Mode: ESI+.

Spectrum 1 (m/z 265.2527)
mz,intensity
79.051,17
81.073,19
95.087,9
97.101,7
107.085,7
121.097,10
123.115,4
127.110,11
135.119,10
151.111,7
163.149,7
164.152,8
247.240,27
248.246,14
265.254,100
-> The ion is C18H33O+. Retention time: 6.8 min.

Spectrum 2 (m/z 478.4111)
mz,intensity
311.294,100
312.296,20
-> The ion is C26H56NO6+. Much of the strong signal is not assigned to this ion. Retention time: 6.8 min.

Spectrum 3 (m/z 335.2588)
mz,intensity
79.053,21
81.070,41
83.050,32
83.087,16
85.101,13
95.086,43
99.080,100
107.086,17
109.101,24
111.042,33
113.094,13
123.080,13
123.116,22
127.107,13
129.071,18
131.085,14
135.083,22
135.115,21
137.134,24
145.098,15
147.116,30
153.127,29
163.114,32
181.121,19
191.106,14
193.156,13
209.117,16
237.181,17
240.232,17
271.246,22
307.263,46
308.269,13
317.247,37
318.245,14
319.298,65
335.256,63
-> Best ion formula, uncertain: C21H35O3+. Retention time: 6.8 min.

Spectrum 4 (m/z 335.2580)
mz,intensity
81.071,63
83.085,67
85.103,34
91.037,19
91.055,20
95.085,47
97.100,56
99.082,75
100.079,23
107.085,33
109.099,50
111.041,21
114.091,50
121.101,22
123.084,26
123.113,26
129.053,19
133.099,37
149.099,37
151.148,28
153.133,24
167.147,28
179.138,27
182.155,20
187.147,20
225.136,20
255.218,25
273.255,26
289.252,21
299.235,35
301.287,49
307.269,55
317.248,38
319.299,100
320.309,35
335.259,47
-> The ion is C21H35O3+. Much of the strong signal is not assigned to this ion. Retention time: 6.8 min.

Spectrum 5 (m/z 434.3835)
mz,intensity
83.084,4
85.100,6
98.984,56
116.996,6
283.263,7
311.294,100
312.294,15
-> The ion is C24H52NO5+. Much of the strong signal is not assigned to this ion. Retention time: 6.9 min.

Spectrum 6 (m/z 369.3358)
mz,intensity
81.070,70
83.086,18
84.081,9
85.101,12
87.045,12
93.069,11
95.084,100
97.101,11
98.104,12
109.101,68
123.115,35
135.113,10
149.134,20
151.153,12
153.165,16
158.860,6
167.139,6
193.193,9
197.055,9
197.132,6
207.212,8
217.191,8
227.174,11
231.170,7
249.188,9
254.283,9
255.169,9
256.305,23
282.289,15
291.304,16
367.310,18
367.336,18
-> C23H45O3+; most likely C23H44O3 as [M+H]+. No structure assigned. Retention time: 6.9 min.

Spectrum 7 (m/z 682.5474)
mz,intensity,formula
89.060,6,
133.085,5,
339.326,100,C22H43O2+
340.330,19,
538.520,5,C34H68NO3+
665.521,6,C36H73O10+ (loss of NH3)
666.519,4,
682.549,9,C36H76NO10+ (precursor)
-> C36H76NO10+; most likely C36H72O10 as [M+NH4]+. No structure assigned. (p = 0.87). Retention time: 7.0 min.
Possible structures for C36H72O10 [M+NH4]+ (probability): CCCCCCCCCCCCCCCCCCCC(=O)OCCOCCOCCOCCOCCOCCOCCOCCO (in silico) (18%); CCCCCCCCC=CCCCCCCCCOCCOCCOCCOCCOCCOCCOCCOCCOCCO (5%); something else (77%)

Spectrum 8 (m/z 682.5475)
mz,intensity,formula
133.087,6,
339.326,100,C22H43O2+
340.328,16,
538.520,14,C34H68NO3+
665.525,6,
679.474,30,
680.483,14,
682.546,9,C36H76NO10+ (precursor)
-> Best ion formula, uncertain: C36H76NO10+. This ion alone may not settle the call. (p = 0.50). Retention time: 7.1 min.

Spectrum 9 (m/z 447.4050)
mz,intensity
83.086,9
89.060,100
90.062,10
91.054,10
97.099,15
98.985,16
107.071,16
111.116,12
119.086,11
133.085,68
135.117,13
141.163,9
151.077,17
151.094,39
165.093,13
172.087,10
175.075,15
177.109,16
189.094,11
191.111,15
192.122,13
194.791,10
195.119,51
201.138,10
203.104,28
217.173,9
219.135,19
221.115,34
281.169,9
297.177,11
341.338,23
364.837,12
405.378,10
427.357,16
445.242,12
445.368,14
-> Best ion formula, uncertain: C26H55O5+. This scan alone may not settle the call. Much of the strong signal is not assigned to this ion. Retention time: 7.2 min.

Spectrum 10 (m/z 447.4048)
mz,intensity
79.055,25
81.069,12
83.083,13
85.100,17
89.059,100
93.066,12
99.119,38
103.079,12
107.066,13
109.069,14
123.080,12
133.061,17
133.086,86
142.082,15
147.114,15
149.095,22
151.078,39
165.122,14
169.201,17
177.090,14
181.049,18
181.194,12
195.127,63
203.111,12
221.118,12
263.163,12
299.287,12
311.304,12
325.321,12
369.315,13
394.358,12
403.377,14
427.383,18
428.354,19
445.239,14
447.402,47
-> The ion is C26H55O5+. This scan alone may not settle the call. Much of the strong signal is not assigned to this ion. Retention time: 7.2 min.

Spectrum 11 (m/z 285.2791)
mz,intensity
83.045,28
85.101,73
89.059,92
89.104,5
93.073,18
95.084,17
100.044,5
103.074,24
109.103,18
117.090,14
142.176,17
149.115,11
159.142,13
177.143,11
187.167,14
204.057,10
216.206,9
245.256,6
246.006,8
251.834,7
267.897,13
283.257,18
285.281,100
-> Low-mass fragments fit 89.059 C4H9O2+, 85.101 C6H13+. Retention time: 7.2 min.

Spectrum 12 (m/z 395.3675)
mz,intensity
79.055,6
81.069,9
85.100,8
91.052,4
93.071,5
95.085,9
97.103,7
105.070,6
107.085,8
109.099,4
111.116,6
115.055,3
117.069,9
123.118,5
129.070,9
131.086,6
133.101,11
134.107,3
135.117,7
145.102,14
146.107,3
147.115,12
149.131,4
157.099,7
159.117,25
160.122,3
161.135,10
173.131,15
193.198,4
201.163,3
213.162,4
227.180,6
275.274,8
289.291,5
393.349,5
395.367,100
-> C29H47+; most likely C29H50O2 as [M+H-2H2O]+. No structure assigned. Retention time: 7.4 min.

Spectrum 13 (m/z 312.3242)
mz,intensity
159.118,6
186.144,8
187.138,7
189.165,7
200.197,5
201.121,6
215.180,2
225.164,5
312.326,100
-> Best ion formula, uncertain: C20H42NO+. This scan alone may not settle the call. Retention time: 7.4 min.

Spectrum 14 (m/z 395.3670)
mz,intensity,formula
81.069,18,C6H9+
85.101,7,C6H13+
95.087,3,
97.099,7,
105.069,7,C8H9+
109.101,8,C8H13+
111.116,8,C8H15+
117.067,3,
119.085,4,C9H11+
123.117,7,C9H15+
125.131,3,
131.086,5,C10H11+
133.100,14,C10H13+
135.118,4,C10H15+
137.133,6,C10H17+
140.152,3,
143.086,3,
145.099,20,
147.117,12,C11H15+
157.100,6,
159.117,20,C12H15+
161.132,4,C12H17+
173.130,5,
187.147,3,C14H19+
199.146,3,
201.162,3,
213.164,6,C16H21+
241.194,8,C18H25+
255.208,4,
257.222,3,
275.274,5,
289.293,4,
301.295,3,
393.309,6,
393.343,4,
395.368,100,C29H47+ (precursor)
-> Best ion formula, uncertain: C29H47+. Class: Steroids and steroid derivatives. (p = 0.88). Retention time: 7.4 min.
Possible structures (probability): Ikshusterol, CCC(CCC(C)C1CCC2C3C(O)C=C4CC(O)CCC4(C)C3CCC12C)C(C)C as [M+H-2H2O]+ (19%); Stigmast-4-ene-3,6-diol, CCC(CCC(C)C1CCC2C3CC(O)C4=CC(O)CCC4(C)C3CCC12C)C(C)C as [M+H-2H2O]+ (4%); CCC(CCC(C)C1CCC2C3C=CC4=CC=CCC4(C)C3CCC12C)C(C)C as [M+H]+ (4%); something else (73%)

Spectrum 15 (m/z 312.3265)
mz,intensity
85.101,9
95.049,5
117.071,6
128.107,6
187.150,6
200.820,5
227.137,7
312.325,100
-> Best ion formula, uncertain: C20H42NO+. Retention time: 7.4 min.

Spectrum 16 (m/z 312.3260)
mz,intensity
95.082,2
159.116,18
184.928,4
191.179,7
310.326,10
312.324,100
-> Best ion formula, uncertain: C20H42NO+. Retention time: 7.5 min.

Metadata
Organism or sample type: Homo sapiens
MS platform: maXis
Study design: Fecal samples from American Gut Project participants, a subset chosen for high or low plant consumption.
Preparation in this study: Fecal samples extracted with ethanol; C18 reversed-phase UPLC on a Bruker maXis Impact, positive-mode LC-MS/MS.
Run details: method: C18 RP-UPLC, Bruker maXis Impact, positive mode; extract: ethanol; material: feces
Study: AGP high/low plant consumption subset
Tags: fecal, human
